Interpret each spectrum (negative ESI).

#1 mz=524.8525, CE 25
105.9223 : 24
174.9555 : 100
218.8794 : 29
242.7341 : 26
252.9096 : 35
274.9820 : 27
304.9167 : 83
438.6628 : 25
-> Likely inorganic or metal-containing ion. This scan alone may not settle the call. Retention 6.8 min.

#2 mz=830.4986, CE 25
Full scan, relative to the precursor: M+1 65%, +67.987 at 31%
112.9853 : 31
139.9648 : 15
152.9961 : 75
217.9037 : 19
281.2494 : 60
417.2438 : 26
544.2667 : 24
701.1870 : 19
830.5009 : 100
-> Probably PS 38:5, C44H76NO10P, as [M+Na-2H]-. Another ion of the same compound would help confirm this. Retention 8.5 min.
Fragment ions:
830.5009 C44H74NNaO10P- precursor
544.2667 C24H44NNaO9P-
417.2438 C28H33O3-
281.2494 C18H33O2-
112.9853 C2H2NaO4-

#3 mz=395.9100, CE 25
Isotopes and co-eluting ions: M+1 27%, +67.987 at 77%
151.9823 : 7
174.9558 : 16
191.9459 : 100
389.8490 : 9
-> Likely inorganic or metal-containing ion. Retention 6.8 min.

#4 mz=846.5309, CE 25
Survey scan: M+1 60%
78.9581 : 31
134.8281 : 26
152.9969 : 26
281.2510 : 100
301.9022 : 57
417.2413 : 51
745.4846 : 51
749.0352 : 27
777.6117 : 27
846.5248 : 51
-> Tentative composition C45H78NNaO10P-. Another ion of the same compound would help confirm this. Retention 8.3 min.

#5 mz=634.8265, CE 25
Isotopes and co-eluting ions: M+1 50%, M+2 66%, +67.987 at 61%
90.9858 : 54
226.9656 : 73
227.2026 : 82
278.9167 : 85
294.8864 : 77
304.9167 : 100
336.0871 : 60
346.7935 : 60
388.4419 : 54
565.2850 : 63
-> Likely inorganic or metal-containing ion. Retention 6.6 min.

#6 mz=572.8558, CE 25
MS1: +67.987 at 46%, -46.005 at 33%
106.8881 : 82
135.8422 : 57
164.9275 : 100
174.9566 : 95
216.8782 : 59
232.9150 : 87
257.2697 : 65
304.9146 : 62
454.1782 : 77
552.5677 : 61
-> Likely inorganic or metal-containing ion. Retention 7.4 min.

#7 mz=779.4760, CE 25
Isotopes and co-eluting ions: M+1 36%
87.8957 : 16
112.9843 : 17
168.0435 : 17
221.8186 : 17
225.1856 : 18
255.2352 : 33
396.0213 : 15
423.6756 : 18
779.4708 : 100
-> Tentative composition C39H72O13P-. This scan alone may not settle the call. Retention 6.8 min.

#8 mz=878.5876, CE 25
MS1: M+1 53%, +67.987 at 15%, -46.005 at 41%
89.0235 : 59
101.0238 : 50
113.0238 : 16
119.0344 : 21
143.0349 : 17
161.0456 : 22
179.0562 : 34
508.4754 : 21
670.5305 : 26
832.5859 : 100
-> The ion is C45H84NO15-. Retention 7.9 min.

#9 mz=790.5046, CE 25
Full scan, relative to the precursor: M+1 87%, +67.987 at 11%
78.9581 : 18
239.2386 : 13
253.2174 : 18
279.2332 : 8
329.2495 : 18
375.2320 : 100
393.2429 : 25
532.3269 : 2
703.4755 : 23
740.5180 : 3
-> A weak lead: PS O-38:7, C44H74NO9P, [M-H]-. Retention 8.5 min.
Fragment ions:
393.2429 C19H38O6P-
375.2320 C19H36O5P-
329.2495 C22H33O2-
279.2332 C18H31O2-
253.2174 C16H29O2-
239.2386 C16H31O-

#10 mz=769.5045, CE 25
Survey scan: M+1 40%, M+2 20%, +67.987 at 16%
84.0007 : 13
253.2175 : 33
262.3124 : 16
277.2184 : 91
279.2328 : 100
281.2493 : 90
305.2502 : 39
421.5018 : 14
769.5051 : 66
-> The ion is C42H74O10P-. Likely class: Glycerophospholipids. Retention 7.4 min.
Fragment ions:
769.5051 C42H74O10P- precursor
305.2502 C20H33O2-
281.2493 C18H33O2-
277.2184 C18H29O2-
253.2175 C16H29O2-

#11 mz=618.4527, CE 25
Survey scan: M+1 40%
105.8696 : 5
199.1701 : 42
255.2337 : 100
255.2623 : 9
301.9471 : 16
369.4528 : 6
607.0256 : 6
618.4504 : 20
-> A weak lead: PE O-28:1, C33H66NO7P, [M-H]-. Retention 9.0 min.
Fragment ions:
618.4504 C33H65NO7P- precursor
255.2337 C16H31O2-
199.1701 C12H23O2-

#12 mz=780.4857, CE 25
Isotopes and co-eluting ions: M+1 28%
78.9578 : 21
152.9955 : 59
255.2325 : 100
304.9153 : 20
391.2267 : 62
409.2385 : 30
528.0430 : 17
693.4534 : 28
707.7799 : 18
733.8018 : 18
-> The ion is C42H71NO10P-. Retention 7.5 min.

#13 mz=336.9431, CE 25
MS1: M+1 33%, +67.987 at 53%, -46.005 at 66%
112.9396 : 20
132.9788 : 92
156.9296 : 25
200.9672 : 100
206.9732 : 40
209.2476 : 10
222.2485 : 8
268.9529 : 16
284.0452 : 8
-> Likely inorganic or metal-containing ion. Retention 6.2 min.

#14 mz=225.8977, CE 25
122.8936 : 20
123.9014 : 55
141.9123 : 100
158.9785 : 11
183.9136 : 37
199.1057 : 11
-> Likely inorganic or metal-containing ion. Retention 6.6 min.

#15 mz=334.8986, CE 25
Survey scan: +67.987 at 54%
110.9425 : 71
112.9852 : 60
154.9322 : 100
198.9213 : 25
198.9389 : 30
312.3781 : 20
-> Likely inorganic or metal-containing ion. Retention 6.2 min.

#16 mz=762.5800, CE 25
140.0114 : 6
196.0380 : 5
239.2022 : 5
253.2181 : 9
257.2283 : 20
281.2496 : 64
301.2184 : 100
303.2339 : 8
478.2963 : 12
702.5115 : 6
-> Tentative composition C41H80NO11-. The spectrum may be mixed. Retention 9.1 min.
Fragment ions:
303.2339 C20H31O2-
301.2184 C20H29O2-
281.2496 C18H33O2-
257.2283 C19H29-
253.2181 C16H29O2-
239.2022 C15H27O2-

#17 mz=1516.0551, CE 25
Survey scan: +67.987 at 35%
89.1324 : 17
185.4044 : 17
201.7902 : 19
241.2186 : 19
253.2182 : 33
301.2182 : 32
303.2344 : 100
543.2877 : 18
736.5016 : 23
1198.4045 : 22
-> A weak lead: CL 72:4, C81H150O17P2, [M+CH3COO]-. Retention 8.7 min.
Fragment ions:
303.2344 C20H31O2-
301.2182 C20H29O2-
253.2182 C16H29O2-
241.2186 C15H29O2-

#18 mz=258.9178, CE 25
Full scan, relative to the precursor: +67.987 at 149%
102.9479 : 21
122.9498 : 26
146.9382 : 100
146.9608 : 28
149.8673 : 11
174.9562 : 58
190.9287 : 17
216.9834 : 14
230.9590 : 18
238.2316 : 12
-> Likely inorganic or metal-containing ion. Retention 6.8 min.

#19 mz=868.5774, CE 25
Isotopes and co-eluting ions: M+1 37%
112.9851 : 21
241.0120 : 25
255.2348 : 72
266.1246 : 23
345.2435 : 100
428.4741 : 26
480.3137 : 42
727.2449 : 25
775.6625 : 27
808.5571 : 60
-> Tentative composition C47H83NO11P-. This scan alone may not settle the call. Retention 8.0 min.

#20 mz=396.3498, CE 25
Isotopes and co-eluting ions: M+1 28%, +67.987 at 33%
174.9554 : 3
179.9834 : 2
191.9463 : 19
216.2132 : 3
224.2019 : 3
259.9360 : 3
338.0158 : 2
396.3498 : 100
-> Tentative composition C24H46NO3-. Retention 7.1 min.

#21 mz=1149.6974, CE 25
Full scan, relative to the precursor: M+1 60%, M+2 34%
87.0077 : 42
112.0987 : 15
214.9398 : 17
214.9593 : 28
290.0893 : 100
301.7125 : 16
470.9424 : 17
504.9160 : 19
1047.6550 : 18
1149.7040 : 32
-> Tentative composition C57H101N2O21-. This scan alone may not settle the call. Retention 6.6 min.

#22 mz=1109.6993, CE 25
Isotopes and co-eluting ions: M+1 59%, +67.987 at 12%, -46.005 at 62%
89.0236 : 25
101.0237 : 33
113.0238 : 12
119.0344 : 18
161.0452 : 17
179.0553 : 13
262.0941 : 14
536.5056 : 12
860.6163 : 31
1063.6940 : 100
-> Tentative composition C55H101N2O20-. Another ion of the same compound would help confirm this. Retention 8.8 min.
Fragment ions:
1063.6940 C54H99N2O18- (loss of CH2O2)
262.0941 C10H16NO7-
161.0452 C6H9O5-
119.0344 C4H7O4-
113.0238 C5H5O3-

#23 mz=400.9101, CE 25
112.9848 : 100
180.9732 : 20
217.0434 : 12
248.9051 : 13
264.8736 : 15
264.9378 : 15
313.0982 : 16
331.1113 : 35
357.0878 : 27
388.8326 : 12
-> Likely inorganic or metal-containing ion. The spectrum may be mixed. Retention 6.5 min.

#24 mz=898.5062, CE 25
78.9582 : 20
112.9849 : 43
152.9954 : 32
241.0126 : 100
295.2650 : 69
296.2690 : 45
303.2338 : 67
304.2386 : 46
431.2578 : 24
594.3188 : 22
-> A weak lead: PS 36:3, C42H76NO10P, [M+CF3COO]-. Another ion of the same compound would help confirm this. The spectrum may be mixed. Retention 8.9 min.
Fragment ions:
594.3188 C29H48F3NO6P-
303.2338 C20H31O2-
295.2650 C19H35O2-

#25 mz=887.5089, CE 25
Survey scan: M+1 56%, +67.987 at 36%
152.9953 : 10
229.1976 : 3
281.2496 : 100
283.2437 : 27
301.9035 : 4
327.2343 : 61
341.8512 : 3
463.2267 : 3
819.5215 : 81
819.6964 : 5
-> Tentative composition C47H77NaO12P-. Retention 7.7 min.
Fragment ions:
819.5215 C46H76O10P- (loss of CHNaO2)
327.2343 C22H31O2-
283.2437 C21H31-
281.2496 C18H33O2-

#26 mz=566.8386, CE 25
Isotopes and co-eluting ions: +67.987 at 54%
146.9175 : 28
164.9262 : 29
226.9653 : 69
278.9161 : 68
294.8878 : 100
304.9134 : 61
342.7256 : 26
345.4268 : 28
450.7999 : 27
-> Likely inorganic or metal-containing ion. Retention 7.2 min.

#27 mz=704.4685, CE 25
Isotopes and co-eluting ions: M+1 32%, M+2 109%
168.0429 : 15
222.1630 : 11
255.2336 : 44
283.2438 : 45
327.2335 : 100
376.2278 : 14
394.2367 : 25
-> Candidate ion formulas, none certain: C40H67NO7P- (score 0.82, explains 100%). Top candidate: [M-H]- of C40H68NO7P. If C40H67NO7P-: assigned ions: 394.2367 C18H37NO6P-, 376.2278 C18H35NO5P-, 327.2335 C22H31O2-, 283.2438 C21H31-, 255.2336 C16H31O2-, 168.0429 C4H11NO4P-. Retention 8.1 min.

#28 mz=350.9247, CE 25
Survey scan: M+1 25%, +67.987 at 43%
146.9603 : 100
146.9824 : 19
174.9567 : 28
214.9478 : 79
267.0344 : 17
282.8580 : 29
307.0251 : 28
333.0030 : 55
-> Likely inorganic or metal-containing ion. Retention 6.9 min.

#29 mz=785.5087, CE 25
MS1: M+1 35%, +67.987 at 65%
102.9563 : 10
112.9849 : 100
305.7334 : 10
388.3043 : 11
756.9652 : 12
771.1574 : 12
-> Tentative composition C39H75N2NaO10P-. Another ion of the same compound would help confirm this. Retention 6.5 min.

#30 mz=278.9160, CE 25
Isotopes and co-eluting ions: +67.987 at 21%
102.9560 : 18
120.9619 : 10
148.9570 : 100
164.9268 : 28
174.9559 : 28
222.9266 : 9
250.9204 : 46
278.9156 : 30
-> Likely inorganic or metal-containing ion. Retention 7.0 min.

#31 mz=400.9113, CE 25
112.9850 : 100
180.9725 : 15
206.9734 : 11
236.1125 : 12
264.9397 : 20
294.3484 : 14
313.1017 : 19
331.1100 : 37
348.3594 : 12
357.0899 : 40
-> Likely inorganic or metal-containing ion. The spectrum may be mixed. Retention 7.0 min.

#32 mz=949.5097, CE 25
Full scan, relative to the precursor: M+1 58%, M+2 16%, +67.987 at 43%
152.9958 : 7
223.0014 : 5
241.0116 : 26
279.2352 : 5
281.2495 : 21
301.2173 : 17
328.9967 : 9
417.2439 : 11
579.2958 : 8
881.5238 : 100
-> Probably PI 38:6, C47H79O13P, as [M-H+HCOONa]-. Another ion of the same compound would help confirm this. Retention 7.5 min.
Fragment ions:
881.5238 C47H78O13P- (loss of CHNaO2)
417.2439 C28H33O3-
301.2173 C20H29O2-
281.2495 C18H33O2-

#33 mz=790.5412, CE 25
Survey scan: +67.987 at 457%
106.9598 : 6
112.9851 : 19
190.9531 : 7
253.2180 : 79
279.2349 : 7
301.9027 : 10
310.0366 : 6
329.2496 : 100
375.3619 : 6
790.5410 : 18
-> Tentative composition C45H77NO8P-. Retention 8.4 min.
Possible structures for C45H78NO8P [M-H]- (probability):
PE-NMe2(16:1(9Z)/22:5(7Z,10Z,13Z,16Z,19Z)), CCC=CCC=CCC=CCC=CCC=CCCCCCC(=O)OC(COC(=O)CCCCCCCC=CCCCCCC)COP(=O)(O)OCCN(C)C (0.17)
PE-NMe2(22:5(4Z,7Z,10Z,13Z,16Z)/16:1(9Z)), CCCCCC=CCC=CCC=CCC=CCC=CCCC(=O)OCC(COP(=O)(O)OCCN(C)C)OC(=O)CCCCCCCC=CCCCCCC (0.05)
not listed (0.78)
Fragment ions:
790.5410 C45H77NO8P- precursor
329.2496 C22H33O2-
253.2180 C16H29O2-

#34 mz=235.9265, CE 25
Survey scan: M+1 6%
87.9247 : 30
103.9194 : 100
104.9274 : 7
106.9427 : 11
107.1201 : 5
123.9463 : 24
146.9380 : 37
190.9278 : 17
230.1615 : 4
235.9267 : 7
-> Likely inorganic or metal-containing ion. Retention 7.5 min.

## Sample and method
Species: Homo sapiens
Instrument: ABI Sciex 6600 TripleTOF
Preparation in this study: Cells washed with PBS, extracted with cold methanol/acetonitrile (1:1), dried, redissolved in acetonitrile/water; HILIC (BEH Amide) with ammonium acetate/hydroxide and acetonitrile gradient; AB Sciex 6600 TripleTOF, positive and negative modes.
Run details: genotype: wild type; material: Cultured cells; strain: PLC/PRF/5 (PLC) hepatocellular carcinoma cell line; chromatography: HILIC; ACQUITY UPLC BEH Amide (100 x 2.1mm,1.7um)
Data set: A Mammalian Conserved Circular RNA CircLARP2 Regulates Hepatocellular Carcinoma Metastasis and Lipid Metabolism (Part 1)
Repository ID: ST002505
